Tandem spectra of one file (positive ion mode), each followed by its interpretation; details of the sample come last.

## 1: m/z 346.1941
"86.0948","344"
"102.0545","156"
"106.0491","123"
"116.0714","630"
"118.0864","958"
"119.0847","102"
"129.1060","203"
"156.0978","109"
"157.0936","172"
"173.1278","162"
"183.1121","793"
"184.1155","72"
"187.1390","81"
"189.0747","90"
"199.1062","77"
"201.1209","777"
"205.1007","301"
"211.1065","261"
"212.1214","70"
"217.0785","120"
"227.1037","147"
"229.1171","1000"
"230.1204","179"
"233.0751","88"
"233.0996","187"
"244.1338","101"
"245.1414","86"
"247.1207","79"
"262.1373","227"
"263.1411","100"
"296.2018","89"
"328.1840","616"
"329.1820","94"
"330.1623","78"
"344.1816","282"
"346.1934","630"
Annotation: Losses from the precursor: H2O to 328.1840. Tentatively Glu-Val-Val, CC(C)C(NC(=O)C(NC(=O)C(N)CCC(=O)O)C(C)C)C(=O)O or a related isomer (C15H27N3O6, [M+H]+). (p = 0.51). tR 1.1 min.
Structure candidates for C15H27N3O6 [M+H]+, most likely first: Glu-Val-Val, CC(C)C(NC(=O)C(NC(=O)C(N)CCC(=O)O)C(C)C)C(=O)O 0.36; other 0.64

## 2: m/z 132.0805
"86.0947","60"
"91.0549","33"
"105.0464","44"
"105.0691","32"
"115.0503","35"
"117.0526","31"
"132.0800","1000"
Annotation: Losses from the precursor: HCN to 105.0691. Ion formula C9H10N+; adduct and structure open. tR 1.1 min.

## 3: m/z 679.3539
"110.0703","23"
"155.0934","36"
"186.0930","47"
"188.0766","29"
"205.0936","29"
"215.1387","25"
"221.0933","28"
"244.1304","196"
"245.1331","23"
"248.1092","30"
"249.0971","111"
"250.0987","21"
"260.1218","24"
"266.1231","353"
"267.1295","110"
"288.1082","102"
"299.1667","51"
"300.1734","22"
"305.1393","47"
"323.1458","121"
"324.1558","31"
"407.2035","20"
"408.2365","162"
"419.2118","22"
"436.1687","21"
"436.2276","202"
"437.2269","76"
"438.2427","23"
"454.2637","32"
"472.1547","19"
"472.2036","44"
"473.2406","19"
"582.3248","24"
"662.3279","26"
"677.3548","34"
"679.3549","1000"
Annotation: C29H47N10O9+; most likely C29H46N10O9 as [M+H]+. No structure assigned. (p = 0.90). tR 1.1 min.
Structure candidates for C29H46N10O9 [M+H]+, most likely first: CC(C)CC(NC(=O)CNC(=O)C(CCC(N)=O)NC(=O)C(N)Cc1cnc[nH]1)C(=O)N1CCCC1C(=O)NC(CCC(N)=O)C(=O)O 0.14; CCC(C)C(NC(=O)CNC(=O)C(CCC(N)=O)NC(=O)C(N)Cc1cnc[nH]1)C(=O)N1CCCC1C(=O)NC(CCC(N)=O)C(=O)O (in silico) 0.04; other 0.82

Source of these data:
Species: Staphylococcus saprophyticus
Acquired on: maXis
Material: bacterial culture supernatant extract
Setting: healthy human skin isolate
Extract: methanol
Medium: Tryptic Soy Broth
Project: Staphylococcus healthy skin isolates
